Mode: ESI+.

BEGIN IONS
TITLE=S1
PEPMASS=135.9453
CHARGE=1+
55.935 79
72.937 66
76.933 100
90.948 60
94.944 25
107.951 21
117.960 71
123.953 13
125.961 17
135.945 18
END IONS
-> Reads as inorganic or metal-containing ion. Elutes at 0.0 min.

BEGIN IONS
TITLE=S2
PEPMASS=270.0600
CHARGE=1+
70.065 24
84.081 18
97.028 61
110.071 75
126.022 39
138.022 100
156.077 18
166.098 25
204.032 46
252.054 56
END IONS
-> Small ions: 97.028 C5H5O2+, 84.081 C5H10N+, 70.065 C4H8N+. Elutes at 0.3 min.

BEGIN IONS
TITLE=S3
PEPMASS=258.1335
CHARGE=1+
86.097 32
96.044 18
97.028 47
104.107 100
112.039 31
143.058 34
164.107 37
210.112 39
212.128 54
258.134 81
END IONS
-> Ion formula C12H20NO5+; adduct and structure open. Likely class: Carboxylic acids and derivatives. This scan alone may not settle the call. Elutes at 0.4 min.
Assigned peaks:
- 86.097 C5H12N+
- 96.044 C5H6NO+
- 97.028 C5H5O2+
- 104.107 C5H14NO+
- 112.039 C5H6NO2+
- 164.107 C10H14NO+
- 210.112 C11H16NO3+
- 212.128 C11H18NO3+
- 258.134 C12H20NO5+ (precursor)

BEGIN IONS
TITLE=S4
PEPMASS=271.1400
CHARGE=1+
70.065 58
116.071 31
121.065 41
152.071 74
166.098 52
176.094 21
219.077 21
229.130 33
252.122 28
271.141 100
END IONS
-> Tentatively CC(=O)NC(CCCNc1nc(O)c(C)[nH]1)C(=O)O (C11H18N4O4, [M+H]+). Likely class: Carboxylic acids and derivatives. Elutes at 0.4 min.
Chance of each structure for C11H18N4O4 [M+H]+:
- CC(=O)NC(CCCNc1nc(O)c(C)[nH]1)C(=O)O, p=53%
- none of these, p=47%
Assigned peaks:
- 70.065 C4H8N+
- 116.071 C5H10NO2+
- 121.065 C8H9O+
- 152.071 C8H10NO2+
- 166.098 C8H12N3O+
- 176.094 C10H12N2O+•
- 229.130 C9H17N4O3+
- 252.122 C11H16N4O3+•
- 271.141 C11H19N4O4+ (precursor)

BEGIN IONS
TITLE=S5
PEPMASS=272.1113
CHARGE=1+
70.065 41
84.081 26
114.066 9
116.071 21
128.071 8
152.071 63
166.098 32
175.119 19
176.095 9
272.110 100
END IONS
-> Small ions: 166.098 C8H12N3O+, 152.071 C8H10NO2+, 116.071 C5H10NO2+, 114.066 C4H8N3O+, 84.081 C5H10N+, 70.065 C4H8N+. Elutes at 0.4 min.

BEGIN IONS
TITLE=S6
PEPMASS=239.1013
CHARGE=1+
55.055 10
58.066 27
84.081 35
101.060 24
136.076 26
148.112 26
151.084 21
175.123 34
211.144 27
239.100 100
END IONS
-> Small ions: 136.076 C8H10NO+, 101.060 C5H9O2+, 84.081 C5H10N+, 58.066 C3H8N+, 55.055 C4H7+. Elutes at 0.5 min.

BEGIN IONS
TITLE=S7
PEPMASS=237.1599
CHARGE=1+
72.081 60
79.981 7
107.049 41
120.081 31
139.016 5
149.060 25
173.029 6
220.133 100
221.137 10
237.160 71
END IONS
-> Tentatively N-(4-aminobutyl)-3-(4-hydroxyphenyl)propanimidic acid, NCCCCNC(=O)CCc1ccc(O)cc1 (C13H20N2O2, [M+H]+). Elutes at 0.6 min.
Chance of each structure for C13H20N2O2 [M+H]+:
- N-(4-aminobutyl)-3-(4-hydroxyphenyl)propanimidic acid, NCCCCNC(=O)CCc1ccc(O)cc1, p=64%
- N-(4-aminobutyl)-3-(2-hydroxyphenyl)propanamide, NCCCCNC(=O)CCc1ccccc1O, p=3%
- none of these, p=33%
Assigned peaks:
- 72.081 C4H10N+
- 107.049 C7H7O+
- 120.081 C8H10N+
- 149.060 C9H9O2+
- 220.133 C13H18NO2+
- 237.160 C13H21N2O2+ (precursor)

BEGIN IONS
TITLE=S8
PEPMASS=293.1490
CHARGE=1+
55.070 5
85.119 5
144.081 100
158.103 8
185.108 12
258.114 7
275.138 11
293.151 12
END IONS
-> Ion formula probably C15H21N2O4+. This scan alone may not settle the call. Elutes at 1.5 min.
Assigned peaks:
- 144.081 C10H10N+
- 275.138 C15H19N2O3+
- 293.151 C15H21N2O4+ (precursor)

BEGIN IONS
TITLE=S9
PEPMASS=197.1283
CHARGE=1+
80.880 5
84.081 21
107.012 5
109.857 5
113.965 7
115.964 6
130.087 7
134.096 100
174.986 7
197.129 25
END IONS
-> Likely alpha-Amino-1H-pyrrole-1-hexanoic acid, NC(CCCCn1cccc1)C(=O)O (C10H16N2O2, [M+H]+). Likely class: Carboxylic acids and derivatives. Elutes at 1.6 min.
Chance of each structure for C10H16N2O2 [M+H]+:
- alpha-Amino-1H-pyrrole-1-hexanoic acid, NC(CCCCn1cccc1)C(=O)O, p=70%
- none of these, p=30%
Assigned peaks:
- 84.081 C5H10N+
- 130.087 C6H12NO2+ (piece *CCCCC(N)C(=O)O)
- 134.096 C9H12N+
- 197.129 C10H17N2O2+ (precursor)

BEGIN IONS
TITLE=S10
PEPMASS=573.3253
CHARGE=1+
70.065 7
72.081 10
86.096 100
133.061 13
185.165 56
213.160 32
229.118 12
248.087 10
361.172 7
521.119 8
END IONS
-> Small ions: 86.096 C5H12N+, 72.081 C4H10N+, 70.065 C4H8N+. Elutes at 2.4 min.

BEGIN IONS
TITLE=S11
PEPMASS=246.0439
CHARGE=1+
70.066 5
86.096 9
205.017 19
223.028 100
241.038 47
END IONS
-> Small ions: 70.066 C4H8N+. Elutes at 2.6 min.

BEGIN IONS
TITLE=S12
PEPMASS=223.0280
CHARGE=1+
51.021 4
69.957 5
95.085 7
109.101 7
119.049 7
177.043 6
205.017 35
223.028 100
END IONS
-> Mass differences fit H2O to 205.017. Candidate ion formulas, none certain: C8H7N4O2S+ (score 0.14, explains 41%). Elutes at 2.6 min.

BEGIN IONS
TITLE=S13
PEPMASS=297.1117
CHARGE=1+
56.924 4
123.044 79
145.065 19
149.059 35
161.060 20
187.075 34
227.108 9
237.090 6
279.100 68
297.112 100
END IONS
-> Ion C18H17O4+, likely [M+H]+ of C18H16O4; structure open. Elutes at 2.7 min.
Chance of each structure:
- Oc1cc(O)cc(C=CC=CC=Cc2cc(O)cc(O)c2)c1 as [M+H]+, p=30%
- 4'-Hydroxyenterolactone, O=C1OCC(Cc2ccc(O)c(O)c2)C1Cc1cccc(O)c1 as [M+H-H2O]+, p=4%
- none of these, p=66%
Assigned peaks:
- 123.044 C7H7O2+
- 145.065 C10H9O+
- 149.059 C9H9O2+
- 161.060 C10H9O2+
- 187.075 C12H11O2+
- 237.090 C16H13O2+
- 297.112 C18H17O4+ (precursor)

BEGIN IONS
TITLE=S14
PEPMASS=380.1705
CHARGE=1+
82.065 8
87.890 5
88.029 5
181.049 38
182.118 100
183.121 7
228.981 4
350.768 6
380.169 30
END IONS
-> Ion formula probably C19H26NO7+. Elutes at 2.8 min.
Assigned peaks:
- 82.065 C5H8N+
- 181.049 C9H9O4+
- 182.118 C10H16NO2+
- 380.169 C19H26NO7+ (precursor)

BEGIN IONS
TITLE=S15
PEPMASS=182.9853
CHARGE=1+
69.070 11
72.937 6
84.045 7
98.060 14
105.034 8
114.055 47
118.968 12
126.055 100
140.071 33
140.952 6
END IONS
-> Reads as inorganic or metal-containing ion. This scan alone may not settle the call. Elutes at 3.2 min.

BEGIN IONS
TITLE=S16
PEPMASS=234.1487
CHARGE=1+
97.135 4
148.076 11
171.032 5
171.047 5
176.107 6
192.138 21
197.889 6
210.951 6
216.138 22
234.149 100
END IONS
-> Ion formula C14H20NO2+; adduct and structure open. This scan alone may not settle the call. Elutes at 3.7 min.
Assigned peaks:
- 148.076 C9H10NO+
- 176.107 C11H14NO+
- 192.138 C12H18NO+
- 216.138 C14H18NO+
- 234.149 C14H20NO2+ (precursor)

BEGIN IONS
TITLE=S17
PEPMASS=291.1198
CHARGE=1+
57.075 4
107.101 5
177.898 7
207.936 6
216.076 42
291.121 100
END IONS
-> Ion formula probably C14H20NaO5+. Elutes at 4.0 min.
Assigned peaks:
- 216.076 C11H13NaO3+•
- 291.121 C14H20NaO5+ (precursor)

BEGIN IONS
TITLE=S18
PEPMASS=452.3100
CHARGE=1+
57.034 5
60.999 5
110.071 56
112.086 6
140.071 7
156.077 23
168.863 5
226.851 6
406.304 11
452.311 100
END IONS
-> Ion C24H42N3O5+, likely [M+H]+ of C24H41N3O5; structure open. Elutes at 4.0 min.
Chance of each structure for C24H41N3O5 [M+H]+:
- O=C(O)CCCCCCCCCCCCCCCCC(=O)NC(Cc1cnc[nH]1)C(=O)O (in silico), p=22%
- none of these, p=78%
Assigned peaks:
- 57.034 C3H5O+
- 110.071 C5H8N3+
- 112.086 C5H10N3+
- 140.071 C7H10NO2+
- 156.077 C6H10N3O2+
- 452.311 C24H42N3O5+ (precursor)

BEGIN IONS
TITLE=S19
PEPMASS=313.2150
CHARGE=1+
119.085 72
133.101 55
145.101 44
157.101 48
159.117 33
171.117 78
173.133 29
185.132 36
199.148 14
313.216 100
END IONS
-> Ion formula probably C21H29O2+. Elutes at 4.5 min.
Assigned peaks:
- 119.085 C9H11+
- 133.101 C10H13+
- 145.101 C11H13+
- 157.101 C12H13+
- 159.117 C12H15+
- 171.117 C13H15+
- 173.133 C13H17+
- 185.132 C14H17+
- 199.148 C15H19+
- 313.216 C21H29O2+ (precursor)

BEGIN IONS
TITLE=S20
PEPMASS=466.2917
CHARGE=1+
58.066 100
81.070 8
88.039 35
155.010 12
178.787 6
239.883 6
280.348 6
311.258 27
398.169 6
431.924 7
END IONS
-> Candidate ion formulas, none certain: C22H45NO7P+ (score 0.54, explains 65%). If right, neutral C22H44NO7P, [M+H]+. Under C22H45NO7P+: peaks explained: 311.258 C19H35O3+, 155.010 C3H8O5P+, 88.039 C3H6NO2+, 81.070 C6H9+, 58.066 C3H8N+. Elutes at 5.8 min.

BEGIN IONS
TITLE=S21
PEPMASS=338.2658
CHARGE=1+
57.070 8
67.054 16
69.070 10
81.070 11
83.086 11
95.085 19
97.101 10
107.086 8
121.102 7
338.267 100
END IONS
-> Small ions: 121.102 C9H13+, 107.086 C8H11+, 97.101 C7H13+, 95.085 C7H11+, 83.086 C6H11+, 81.070 C6H9+, 69.070 C5H9+, 67.054 C5H7+, 57.070 C4H9+. Elutes at 6.3 min.

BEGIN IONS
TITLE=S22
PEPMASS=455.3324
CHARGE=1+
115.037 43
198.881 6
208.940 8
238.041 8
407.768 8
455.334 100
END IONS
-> Ion formula C24H48NaO6+; adduct and structure open. This scan alone may not settle the call. Elutes at 7.0 min.
Assigned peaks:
- 115.037 C3H8NaO3+
- 455.334 C24H48NaO6+ (precursor)

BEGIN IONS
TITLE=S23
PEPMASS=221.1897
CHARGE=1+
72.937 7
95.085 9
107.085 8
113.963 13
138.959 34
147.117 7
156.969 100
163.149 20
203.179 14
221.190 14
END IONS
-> Ion C15H25O+, likely [M+H]+ of C15H24O; structure open. Some main peaks are unassigned, so the spectrum may be mixed. Elutes at 7.1 min.

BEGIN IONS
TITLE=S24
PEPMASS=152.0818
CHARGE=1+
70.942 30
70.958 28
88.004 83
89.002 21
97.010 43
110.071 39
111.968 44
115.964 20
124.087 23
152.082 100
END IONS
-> Ion formula probably C7H10N3O+. Elutes at 9.0 min.

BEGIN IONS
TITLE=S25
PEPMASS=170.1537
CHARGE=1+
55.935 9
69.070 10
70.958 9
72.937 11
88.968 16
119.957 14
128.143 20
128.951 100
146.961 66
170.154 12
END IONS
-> Ion formula probably C10H20NO+. Some main peaks are unassigned, so the spectrum may be mixed. Elutes at 11.8 min.

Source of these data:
Source: Rattus norvegicus
Acquired on: Q Exactive
Setting: site NY
Method: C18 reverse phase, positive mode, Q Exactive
Extract: 50% MeOH
Material: cecum
Title: CMI - SEED - Cecum Metabolomics
Repository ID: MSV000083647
